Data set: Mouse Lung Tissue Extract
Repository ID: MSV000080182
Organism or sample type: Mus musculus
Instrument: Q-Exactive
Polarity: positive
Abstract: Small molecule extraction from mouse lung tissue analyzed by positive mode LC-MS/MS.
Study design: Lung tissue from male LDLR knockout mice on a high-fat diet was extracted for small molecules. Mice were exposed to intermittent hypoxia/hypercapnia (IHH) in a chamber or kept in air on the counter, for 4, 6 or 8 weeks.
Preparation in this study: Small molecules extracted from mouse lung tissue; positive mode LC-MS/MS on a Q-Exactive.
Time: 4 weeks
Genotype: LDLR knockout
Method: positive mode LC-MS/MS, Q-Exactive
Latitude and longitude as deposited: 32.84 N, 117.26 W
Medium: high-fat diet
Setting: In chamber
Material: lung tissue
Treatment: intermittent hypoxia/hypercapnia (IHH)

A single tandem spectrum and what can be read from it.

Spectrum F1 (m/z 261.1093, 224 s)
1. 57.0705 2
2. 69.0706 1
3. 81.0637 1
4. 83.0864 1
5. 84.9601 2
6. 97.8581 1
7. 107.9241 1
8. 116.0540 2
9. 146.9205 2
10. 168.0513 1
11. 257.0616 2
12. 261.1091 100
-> Tentative composition C13H18NaO4+. This ion alone may not settle the call.
